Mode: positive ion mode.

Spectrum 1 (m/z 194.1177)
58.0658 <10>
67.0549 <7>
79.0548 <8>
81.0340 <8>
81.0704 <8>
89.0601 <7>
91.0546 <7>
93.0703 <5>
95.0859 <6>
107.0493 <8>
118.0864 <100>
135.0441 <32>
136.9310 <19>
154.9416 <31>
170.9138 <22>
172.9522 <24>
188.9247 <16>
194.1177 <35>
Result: Likely formula C11H15NO2 ([M+H]+, ion C11H16NO2+). This scan alone may not settle the call. Estimated probability 0.80. Retention 29 s.
Peak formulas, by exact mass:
- 194.1177 C11H16NO2+ (precursor)
- 135.0441 C8H7O2+ (loss of C3H9N)
- 118.0864 C5H12NO2+ (loss of C6H4)
- 107.0493 C7H7O+ (loss of C4H9NO)
- 95.0859 C7H11+ (loss of C4H5NO2)
- 93.0703 C7H9+
- 91.0546 C7H7+
- 81.0704 C6H9+
- 81.0340 C5H5O+
- 79.0548 C6H7+
- 67.0549 C5H7+
- 58.0658 C3H8N+

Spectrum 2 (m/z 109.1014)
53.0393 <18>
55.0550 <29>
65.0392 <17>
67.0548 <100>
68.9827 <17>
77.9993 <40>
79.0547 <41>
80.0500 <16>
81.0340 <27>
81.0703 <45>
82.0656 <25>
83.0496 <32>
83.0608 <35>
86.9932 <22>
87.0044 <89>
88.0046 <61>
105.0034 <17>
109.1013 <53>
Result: Tentative composition C8H13+. This scan alone may not settle the call. Much of the strong signal is not assigned to this ion. Retention 36 s.

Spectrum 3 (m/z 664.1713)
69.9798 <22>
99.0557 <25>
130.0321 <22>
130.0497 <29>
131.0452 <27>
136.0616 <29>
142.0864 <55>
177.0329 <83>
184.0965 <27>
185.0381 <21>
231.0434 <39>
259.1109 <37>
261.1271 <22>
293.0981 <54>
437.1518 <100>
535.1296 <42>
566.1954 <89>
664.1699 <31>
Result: Mass differences fit H3PO4 to 566.1954, C5H7NO3 to 535.1296. Small ions: 130.0497 C5H8NO3+, 99.0557 C4H7N2O+. Retention 37 s.

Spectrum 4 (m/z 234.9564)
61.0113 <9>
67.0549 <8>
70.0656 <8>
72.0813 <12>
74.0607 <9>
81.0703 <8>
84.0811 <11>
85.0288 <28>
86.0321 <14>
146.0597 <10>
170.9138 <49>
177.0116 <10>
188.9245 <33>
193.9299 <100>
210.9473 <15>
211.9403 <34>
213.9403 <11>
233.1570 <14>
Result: Reads as inorganic or metal-containing ion. Estimated probability 0.80. Retention 36 s.

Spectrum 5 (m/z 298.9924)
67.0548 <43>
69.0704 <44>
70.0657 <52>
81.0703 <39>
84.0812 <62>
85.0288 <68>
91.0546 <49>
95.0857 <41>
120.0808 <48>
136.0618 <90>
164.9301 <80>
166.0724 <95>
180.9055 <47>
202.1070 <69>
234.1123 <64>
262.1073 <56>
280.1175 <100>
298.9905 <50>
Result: Small ions: 95.0857 C7H11+, 91.0546 C7H7+, 85.0288 C4H5O2+, 84.0812 C5H10N+, 81.0703 C6H9+, 70.0657 C4H8N+, 69.0704 C5H9+, 67.0548 C5H7+. Retention 34 s.

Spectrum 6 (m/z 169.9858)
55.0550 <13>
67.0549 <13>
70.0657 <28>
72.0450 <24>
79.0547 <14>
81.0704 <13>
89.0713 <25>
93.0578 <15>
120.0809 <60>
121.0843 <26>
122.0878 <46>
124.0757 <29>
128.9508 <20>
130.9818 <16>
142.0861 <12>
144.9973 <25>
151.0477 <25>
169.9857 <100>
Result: No confident match or formula. Retention 32 s.

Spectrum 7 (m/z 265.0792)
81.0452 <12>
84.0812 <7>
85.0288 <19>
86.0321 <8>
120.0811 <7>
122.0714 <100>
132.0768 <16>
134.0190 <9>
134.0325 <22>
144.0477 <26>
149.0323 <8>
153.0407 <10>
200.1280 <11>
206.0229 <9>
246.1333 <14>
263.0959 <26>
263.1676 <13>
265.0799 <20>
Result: Tentative composition C10H14N2NaO5+. Estimated probability 0.71. Retention 29 s.
Peak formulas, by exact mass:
- 265.0799 C10H14N2NaO5+ (precursor)
- 149.0323 C5H6N2NaO2+
- 120.0811 C8H10N+
- 85.0288 C4H5O2+
- 84.0812 C5H10N+
- 81.0452 C4H5N2+
Chance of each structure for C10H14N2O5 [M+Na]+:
- Thymidine, Cc1cn(C2CC(O)C(CO)O2)c(=O)[nH]c1=O, p=0.43
- not listed, p=0.57

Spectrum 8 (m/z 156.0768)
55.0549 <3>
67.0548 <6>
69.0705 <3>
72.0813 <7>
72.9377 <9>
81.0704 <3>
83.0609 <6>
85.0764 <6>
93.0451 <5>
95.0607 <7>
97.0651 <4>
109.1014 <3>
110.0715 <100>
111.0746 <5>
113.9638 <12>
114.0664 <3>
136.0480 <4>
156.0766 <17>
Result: Likely histidine, NC(Cc1c[nH]cn1)C(=O)O (C6H9N3O2, [M+H]+). Likely class: Carboxylic acids and derivatives. Estimated probability 0.86. Retention 30 s.
Peak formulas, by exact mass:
- 156.0766 C6H10N3O2+ (precursor)
- 110.0715 C5H8N3+ histidine immonium
- 95.0607 C5H7N2+ (loss of CH3NO2)
- 93.0451 C5H5N2+ (loss of CH5NO2)
- 85.0764 C4H9N2+ (loss of C2HNO2)
- 83.0609 C4H7N2+ from *Cc1c[nH]cn1
- 72.0813 C4H10N+ (loss of C2N2O2)
- 67.0548 C5H7+ (loss of CH3N3O2)
Chance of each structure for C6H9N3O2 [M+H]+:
- histidine, NC(Cc1c[nH]cn1)C(=O)O, p=0.86
- not listed, p=0.14

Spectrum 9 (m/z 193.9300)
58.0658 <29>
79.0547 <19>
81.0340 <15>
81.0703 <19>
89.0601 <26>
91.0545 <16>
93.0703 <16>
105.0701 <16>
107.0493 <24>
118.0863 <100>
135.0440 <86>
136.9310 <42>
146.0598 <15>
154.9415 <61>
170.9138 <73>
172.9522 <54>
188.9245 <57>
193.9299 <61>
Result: Likely iron adduct ion: FeC3H5NO3Cl+. This scan alone may not settle the call. Estimated probability 0.80. Retention 36 s.

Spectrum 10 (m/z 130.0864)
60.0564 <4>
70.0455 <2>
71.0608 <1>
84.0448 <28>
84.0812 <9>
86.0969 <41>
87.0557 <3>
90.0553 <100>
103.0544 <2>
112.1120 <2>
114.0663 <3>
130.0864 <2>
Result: Likely formula C6H11NO2 ([M+H]+, ion C6H12NO2+). Likely class: Carboxylic acids and derivatives. Estimated probability 0.86. Retention 34 s.
Peak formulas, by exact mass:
- 130.0864 C6H12NO2+ (precursor)
- 90.0553 C3H8NO2+ (loss of C3H4)
- 86.0969 C5H12N+ (loss of CO2)
- 84.0812 C5H10N+ (loss of CH2O2)
- 84.0448 C4H6NO+ (loss of C2H6O)
Chance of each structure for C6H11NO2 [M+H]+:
- 2-(prop-1-en-2-ylamino)propanoic acid, C=C(C)NC(C)C(=O)O, p=0.17
- not listed, p=0.83

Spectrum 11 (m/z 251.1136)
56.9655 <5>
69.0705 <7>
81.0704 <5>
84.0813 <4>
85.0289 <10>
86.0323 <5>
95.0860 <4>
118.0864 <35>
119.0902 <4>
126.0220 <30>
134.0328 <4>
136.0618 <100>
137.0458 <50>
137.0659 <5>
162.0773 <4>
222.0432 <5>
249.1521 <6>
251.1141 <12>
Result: Tentative composition C11H15N4O3+. Estimated probability 0.50. Retention 30 s.
Peak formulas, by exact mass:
- 251.1141 C11H15N4O3+ (precursor)
- 137.0458 C5H5N4O+
- 118.0864 C5H12NO2+
- 95.0860 C7H11+
- 85.0289 C4H5O2+
- 81.0704 C6H9+
- 69.0705 C5H9+
Chance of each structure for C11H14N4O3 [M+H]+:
- Aristeromycin M, CC1CC(n2cnc3c(=O)[nH]cnc32)C(O)C1O, p=0.10
- O=c1[nH]cnc2c1ncn2C1CC(CO)C1CO, p=0.03
- not listed, p=0.87

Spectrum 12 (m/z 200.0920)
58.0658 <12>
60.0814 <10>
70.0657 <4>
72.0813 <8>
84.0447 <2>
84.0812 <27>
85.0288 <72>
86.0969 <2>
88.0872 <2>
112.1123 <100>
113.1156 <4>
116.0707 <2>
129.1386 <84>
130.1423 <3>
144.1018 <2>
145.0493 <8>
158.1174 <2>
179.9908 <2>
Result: Tentative composition C9H14NO4+. Estimated probability 0.89. Retention 28 s.
Peak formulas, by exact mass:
- 145.0493 C6H9O4+ (loss of C3H5N)
- 112.1123 C7H14N+ (loss of C2O4)
- 85.0288 C4H5O2+
- 84.0812 C5H10N+
- 72.0813 C4H10N+
- 70.0657 C4H8N+
- 60.0814 C3H10N+
- 58.0658 C3H8N+

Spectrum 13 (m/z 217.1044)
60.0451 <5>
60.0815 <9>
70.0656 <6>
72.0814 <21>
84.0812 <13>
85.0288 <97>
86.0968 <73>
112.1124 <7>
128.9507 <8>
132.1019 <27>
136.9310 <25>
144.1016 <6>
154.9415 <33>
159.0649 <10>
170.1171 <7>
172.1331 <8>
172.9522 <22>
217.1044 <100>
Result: Small ions: 112.1124 C7H14N+, 86.0968 C5H12N+. Retention 33 s.

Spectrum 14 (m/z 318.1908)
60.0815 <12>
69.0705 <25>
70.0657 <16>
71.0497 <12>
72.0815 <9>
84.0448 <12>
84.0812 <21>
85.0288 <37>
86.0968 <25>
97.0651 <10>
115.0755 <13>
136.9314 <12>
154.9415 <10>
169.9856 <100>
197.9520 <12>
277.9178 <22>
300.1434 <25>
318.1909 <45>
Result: Small ions: 97.0651 C6H9O+, 86.0968 C5H12N+, 85.0288 C4H5O2+, 84.0812 C5H10N+, 84.0448 C4H6NO+, 72.0815 C4H10N+, 71.0497 C4H7O+, 70.0657 C4H8N+, 69.0705 C5H9+, 60.0815 C3H10N+. Retention 34 s.

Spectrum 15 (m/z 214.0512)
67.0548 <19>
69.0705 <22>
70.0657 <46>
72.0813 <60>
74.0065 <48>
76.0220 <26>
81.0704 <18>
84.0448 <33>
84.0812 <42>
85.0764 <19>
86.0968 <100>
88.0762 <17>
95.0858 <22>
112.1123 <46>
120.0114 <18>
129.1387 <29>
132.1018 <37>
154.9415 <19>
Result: Small ions: 85.0764 C4H9N2+. Retention 35 s.

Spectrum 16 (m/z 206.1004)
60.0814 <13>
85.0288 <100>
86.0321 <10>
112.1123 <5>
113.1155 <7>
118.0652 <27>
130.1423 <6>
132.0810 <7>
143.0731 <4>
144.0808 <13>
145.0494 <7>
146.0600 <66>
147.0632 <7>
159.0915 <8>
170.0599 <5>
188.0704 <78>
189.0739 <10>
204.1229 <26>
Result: Likely Tryptophan, NC(Cc1c[nH]c2ccccc12)C(=O)O (C11H12N2O2, [M+H]+). Likely class: Indoles and derivatives. The selected precursor is its M+1 isotope peak. Estimated probability 0.77. Retention 35 s.

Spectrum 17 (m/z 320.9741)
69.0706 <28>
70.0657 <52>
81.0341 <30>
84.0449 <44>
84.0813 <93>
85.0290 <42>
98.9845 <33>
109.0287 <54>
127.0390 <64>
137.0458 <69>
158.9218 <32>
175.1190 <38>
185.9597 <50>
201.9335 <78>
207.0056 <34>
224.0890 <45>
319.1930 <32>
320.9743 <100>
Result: Mass differences fit C6H10O5 to 158.9218. Small ions: 109.0287 C6H5O2+, 85.0290 C4H5O2+, 84.0813 C5H10N+, 84.0449 C4H6NO+, 81.0341 C5H5O+, 70.0657 C4H8N+, 69.0706 C5H9+. Retention 37 s.

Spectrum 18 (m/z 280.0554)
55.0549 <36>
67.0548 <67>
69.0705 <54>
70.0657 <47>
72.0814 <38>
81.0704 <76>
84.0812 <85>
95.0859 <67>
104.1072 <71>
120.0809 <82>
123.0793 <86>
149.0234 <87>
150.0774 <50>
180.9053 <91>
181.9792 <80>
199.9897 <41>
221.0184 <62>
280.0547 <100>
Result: Small ions: 72.0814 C4H10N+, 70.0657 C4H8N+, 69.0705 C5H9+, 67.0548 C5H7+, 55.0549 C4H7+. Retention 37 s.

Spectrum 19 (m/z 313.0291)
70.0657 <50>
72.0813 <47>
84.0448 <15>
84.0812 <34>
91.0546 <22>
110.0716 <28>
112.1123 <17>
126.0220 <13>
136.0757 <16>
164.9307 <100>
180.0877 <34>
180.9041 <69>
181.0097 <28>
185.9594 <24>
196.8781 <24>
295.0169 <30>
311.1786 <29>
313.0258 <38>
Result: Small ions: 112.1123 C7H14N+, 110.0716 C5H8N3+, 91.0546 C7H7+, 84.0812 C5H10N+, 84.0448 C4H6NO+, 72.0813 C4H10N+, 70.0657 C4H8N+. Retention 31 s.

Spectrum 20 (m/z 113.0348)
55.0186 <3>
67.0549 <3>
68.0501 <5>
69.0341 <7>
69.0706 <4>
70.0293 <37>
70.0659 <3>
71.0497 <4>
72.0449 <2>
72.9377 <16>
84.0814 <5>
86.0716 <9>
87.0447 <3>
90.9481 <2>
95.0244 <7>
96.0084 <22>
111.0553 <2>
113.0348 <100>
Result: Likely Uracil, O=c1cc[nH]c(=O)[nH]1 (C4H4N2O2, [M+H]+). Likely class: Diazines. Estimated probability 0.77. Retention 32 s.
Peak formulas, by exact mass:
- 113.0348 C4H5N2O2+ (precursor)
- 96.0084 C4H2NO2+ (loss of NH3)
- 95.0244 C4H3N2O+ (loss of H2O)
- 70.0293 C3H4NO+ (loss of HNCO)
- 55.0186 C3H3O+ (loss of CH2N2O)
Chance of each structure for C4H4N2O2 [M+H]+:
- Uracil, O=c1cc[nH]c(=O)[nH]1, p=0.77
- not listed, p=0.23

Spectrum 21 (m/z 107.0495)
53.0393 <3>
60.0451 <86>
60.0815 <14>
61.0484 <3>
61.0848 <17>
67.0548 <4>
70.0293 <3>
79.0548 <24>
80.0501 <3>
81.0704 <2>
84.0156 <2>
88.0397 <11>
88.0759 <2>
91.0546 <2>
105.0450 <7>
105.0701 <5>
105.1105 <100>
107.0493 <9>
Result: Tentative composition C7H7O+. May be an in-source fragment. Much of the strong signal is not assigned to this ion. Retention 34 s.

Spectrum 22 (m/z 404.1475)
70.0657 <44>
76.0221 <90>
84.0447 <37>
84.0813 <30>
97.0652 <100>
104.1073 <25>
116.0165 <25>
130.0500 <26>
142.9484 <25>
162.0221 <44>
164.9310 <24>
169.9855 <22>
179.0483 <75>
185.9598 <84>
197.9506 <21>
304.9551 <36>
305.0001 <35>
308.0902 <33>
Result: Tentative composition C16H26N3O7S+. Likely class: Carboxylic acids and derivatives. Estimated probability 0.69. Retention 34 s.
Peak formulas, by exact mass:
- 308.0902 C13H14N3O6+ (loss of C3H12OS)
- 162.0221 C5H8NO3S+
- 130.0500 C5H8NO3+
- 116.0165 C4H6NOS+
- 104.1073 C5H14NO+
- 97.0652 C6H9O+
- 84.0813 C5H10N+
- 84.0447 C4H6NO+
- 76.0221 C2H6NS+
- 70.0657 C4H8N+

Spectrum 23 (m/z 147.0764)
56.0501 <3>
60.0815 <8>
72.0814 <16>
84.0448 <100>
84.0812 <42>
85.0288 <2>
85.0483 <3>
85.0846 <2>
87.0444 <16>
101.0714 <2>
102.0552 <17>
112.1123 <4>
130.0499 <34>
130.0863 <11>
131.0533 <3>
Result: Likely Glutamine, NC(=O)CCC(N)C(=O)O (C5H10N2O3, [M+H]+). Likely class: Carboxylic acids and derivatives. Estimated probability 0.88. Retention 34 s.
Peak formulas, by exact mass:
- 130.0499 C5H8NO3+ (loss of NH3)
- 102.0552 C4H8NO2+ (loss of CH3NO)
- 87.0444 C4H7O2+ (loss of CH4N2O)
- 84.0448 C4H6NO+ (loss of CH5NO2)
- 72.0814 C4H10N+ (loss of CHNO3)
- 60.0815 C3H10N+ (loss of C2HNO3)
Chance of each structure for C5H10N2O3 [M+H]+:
- Glutamine, NC(=O)CCC(N)C(=O)O, p=0.88
- not listed, p=0.12

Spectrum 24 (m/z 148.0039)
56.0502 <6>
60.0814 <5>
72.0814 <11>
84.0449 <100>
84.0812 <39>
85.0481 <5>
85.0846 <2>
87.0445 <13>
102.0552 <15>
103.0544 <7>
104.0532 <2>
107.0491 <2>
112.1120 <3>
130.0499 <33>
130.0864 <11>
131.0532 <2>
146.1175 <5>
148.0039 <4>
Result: Tentative composition C2H7NNaO3S+. The call may need more than this one scan. Much of the strong signal is not assigned to this ion. Retention 29 s.

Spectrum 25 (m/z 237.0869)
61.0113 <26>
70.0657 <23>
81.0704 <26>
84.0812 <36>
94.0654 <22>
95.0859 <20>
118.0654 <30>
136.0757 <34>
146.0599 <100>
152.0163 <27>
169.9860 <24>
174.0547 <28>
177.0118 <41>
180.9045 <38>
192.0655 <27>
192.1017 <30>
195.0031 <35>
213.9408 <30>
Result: Tentatively Formylkynurenine, NC(CC(=O)c1ccccc1NC=O)C(=O)O (C11H12N2O4, [M+H]+). Estimated probability 0.58. Retention 30 s.
Peak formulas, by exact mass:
- 192.0655 C10H10NO3+ (loss of CH3NO)
- 174.0547 C10H8NO2+ (loss of CH5NO2)
- 146.0599 C9H8NO+ (loss of C2H5NO3)
- 136.0757 C8H10NO+
- 118.0654 C8H8N+
- 95.0859 C7H11+
- 94.0654 C6H8N+
- 84.0812 C5H10N+
- 81.0704 C6H9+
- 70.0657 C4H8N+
Chance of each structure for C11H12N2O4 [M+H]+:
- Formylkynurenine, NC(CC(=O)c1ccccc1NC=O)C(=O)O, p=0.58
- 4-(2-aminophenyl)-2-formamido-4-oxobutanoic acid, Nc1ccccc1C(=O)CC(NC=O)C(=O)O, p=0.06
- not listed, p=0.36

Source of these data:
Source: Mus musculus
Instrument: Q Exactive
This injection: material: heart slices; treatment: carnitine; latitude and longitude as deposited: 35.19 N, 97.44 W; method: C8 column, positive mode, Q Exactive; extract: methanol-water (1:1)
Data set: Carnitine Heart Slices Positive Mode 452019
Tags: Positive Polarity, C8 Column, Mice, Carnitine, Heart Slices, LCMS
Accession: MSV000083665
